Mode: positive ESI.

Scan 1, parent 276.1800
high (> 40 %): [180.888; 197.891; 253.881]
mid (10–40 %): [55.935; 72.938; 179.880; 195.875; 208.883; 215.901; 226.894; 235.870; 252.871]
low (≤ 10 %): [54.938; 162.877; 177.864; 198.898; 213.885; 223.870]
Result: Reads as inorganic or metal-containing ion. (p = 0.80). RT 2 s.

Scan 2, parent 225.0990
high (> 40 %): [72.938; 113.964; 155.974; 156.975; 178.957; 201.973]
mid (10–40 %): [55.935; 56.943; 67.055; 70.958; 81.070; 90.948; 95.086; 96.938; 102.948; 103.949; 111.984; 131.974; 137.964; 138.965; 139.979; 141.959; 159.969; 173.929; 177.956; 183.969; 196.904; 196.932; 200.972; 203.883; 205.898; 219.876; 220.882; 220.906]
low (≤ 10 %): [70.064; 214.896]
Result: Reads as inorganic or metal-containing ion. (p = 0.80). RT 2 s.

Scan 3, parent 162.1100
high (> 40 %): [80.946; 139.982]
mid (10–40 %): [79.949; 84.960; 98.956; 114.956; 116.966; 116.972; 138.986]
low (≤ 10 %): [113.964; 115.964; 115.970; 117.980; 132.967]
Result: Reads as inorganic or metal-containing ion. (p = 0.80). RT 12 s.

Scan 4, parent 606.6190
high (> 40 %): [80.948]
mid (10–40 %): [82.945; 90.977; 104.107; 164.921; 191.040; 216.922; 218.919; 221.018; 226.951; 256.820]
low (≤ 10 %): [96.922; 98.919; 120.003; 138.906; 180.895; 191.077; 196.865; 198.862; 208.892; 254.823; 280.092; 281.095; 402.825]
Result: Reads as inorganic or metal-containing ion. (p = 0.80). RT 16 s.

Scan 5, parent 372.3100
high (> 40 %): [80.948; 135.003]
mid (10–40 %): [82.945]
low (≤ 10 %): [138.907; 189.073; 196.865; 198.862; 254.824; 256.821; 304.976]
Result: Best ion formula, uncertain: C21H42NO4+. This scan alone may not settle the call. Some main peaks are unassigned, so the spectrum may be mixed. RT 18 s.

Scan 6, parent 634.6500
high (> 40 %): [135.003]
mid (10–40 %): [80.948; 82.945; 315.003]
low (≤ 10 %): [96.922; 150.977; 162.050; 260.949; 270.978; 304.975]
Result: Reads as inorganic or metal-containing ion. (p = 0.80). RT 19 s.

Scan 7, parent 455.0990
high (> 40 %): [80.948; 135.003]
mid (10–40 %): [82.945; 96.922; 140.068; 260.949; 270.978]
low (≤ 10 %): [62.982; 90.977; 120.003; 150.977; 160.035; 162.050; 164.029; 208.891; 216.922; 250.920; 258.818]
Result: Reads as inorganic or metal-containing ion. (p = 0.80). RT 20 s.

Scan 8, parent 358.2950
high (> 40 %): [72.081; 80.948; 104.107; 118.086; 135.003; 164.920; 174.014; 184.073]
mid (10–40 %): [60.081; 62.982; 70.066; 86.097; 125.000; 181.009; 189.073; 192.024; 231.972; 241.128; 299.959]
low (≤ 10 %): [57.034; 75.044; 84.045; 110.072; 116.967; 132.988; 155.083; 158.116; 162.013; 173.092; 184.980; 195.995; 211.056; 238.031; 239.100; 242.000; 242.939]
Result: Low-mass fragments fit 118.086 C5H12NO2+, 104.107 C5H14NO+, 86.097 C5H12N+, 84.045 C4H6NO+, 75.044 C3H7O2+, 72.081 C4H10N+, 70.066 C4H8N+, 60.081 C3H10N+, 57.034 C3H5O+. Commonly read as 104.107 (choline), 70.066 (proline immonium), though other structures fit. RT 26 s.

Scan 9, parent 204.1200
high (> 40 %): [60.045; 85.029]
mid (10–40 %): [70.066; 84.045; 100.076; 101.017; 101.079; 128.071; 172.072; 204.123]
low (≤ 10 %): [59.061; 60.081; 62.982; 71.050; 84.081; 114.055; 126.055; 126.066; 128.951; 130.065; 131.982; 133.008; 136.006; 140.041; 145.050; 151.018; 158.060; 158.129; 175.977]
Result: Reads as inorganic or metal-containing ion. This scan alone may not settle the call. (p = 0.78). RT 27 s.

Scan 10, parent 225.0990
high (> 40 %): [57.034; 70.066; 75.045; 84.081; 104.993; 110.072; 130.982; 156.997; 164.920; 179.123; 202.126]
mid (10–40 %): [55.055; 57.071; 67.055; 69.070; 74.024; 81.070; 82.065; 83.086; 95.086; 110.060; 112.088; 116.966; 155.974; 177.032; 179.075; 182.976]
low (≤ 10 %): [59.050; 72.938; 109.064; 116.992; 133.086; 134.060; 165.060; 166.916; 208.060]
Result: Reads as inorganic or metal-containing ion. This scan alone may not settle the call. (p = 0.78). RT 33 s.

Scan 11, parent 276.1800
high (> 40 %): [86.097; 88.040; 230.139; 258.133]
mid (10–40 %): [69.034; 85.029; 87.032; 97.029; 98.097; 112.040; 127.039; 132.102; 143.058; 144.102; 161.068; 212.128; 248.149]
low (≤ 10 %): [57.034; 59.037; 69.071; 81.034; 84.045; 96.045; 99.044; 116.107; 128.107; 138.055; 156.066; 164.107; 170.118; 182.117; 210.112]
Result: Reads as inorganic or metal-containing ion. This scan alone may not settle the call. (p = 0.78). RT 35 s.

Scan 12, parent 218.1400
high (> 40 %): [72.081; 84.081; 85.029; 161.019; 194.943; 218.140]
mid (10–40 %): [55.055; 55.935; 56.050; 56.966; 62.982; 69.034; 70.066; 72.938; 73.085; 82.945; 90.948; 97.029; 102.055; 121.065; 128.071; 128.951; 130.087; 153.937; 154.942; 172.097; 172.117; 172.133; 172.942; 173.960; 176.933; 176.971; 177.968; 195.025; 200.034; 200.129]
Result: Best ion formula, uncertain: C10H20NO4+. RT 36 s.

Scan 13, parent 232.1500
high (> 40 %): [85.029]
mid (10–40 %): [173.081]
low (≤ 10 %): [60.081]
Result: Low-mass fragments fit 60.081 C3H10N+. RT 57 s.

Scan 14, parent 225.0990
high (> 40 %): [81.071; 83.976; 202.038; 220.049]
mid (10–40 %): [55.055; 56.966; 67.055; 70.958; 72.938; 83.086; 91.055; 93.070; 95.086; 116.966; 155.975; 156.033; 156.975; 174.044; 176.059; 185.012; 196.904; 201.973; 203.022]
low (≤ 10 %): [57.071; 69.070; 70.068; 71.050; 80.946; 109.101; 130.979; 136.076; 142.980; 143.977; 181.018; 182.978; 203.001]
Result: Low-mass fragments fit 109.101 C8H13+, 95.086 C7H11+, 93.070 C7H9+, 91.055 C7H7+, 83.086 C6H11+, 81.071 C6H9+, 69.070 C5H9+, 67.055 C5H7+, 57.071 C4H9+, 55.055 C4H7+. Commonly read as 91.055 (benzyl or tropylium), though other structures fit. RT 66 s.

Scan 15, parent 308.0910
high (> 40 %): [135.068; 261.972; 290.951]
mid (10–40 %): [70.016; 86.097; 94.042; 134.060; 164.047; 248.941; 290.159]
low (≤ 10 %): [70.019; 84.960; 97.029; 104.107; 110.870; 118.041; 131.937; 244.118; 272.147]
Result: Low-mass fragments fit 104.107 C5H14NO+, 86.097 C5H12N+. RT 75 s.

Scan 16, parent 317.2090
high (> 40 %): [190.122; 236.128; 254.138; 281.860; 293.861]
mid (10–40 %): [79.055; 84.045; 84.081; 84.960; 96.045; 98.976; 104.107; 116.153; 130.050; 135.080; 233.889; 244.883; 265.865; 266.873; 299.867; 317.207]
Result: Low-mass fragments fit 130.050 C5H8NO3+, 104.107 C5H14NO+, 84.081 C5H10N+, 84.045 C4H6NO+, 79.055 C6H7+. Commonly read as 104.107 (choline), 84.081 (lysine or pipecolate immonium), 84.045 (glutamate or glutamine fragment), though other structures fit. RT 88 s.

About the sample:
Organism: Papio
MS platform: Q Exactive
Study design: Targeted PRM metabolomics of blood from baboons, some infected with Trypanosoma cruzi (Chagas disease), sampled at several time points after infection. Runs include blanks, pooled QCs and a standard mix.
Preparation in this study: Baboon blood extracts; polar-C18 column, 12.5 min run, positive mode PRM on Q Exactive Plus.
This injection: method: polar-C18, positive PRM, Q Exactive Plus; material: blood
Study: Massive UTEP BB Pos PRM 04192019
MassIVE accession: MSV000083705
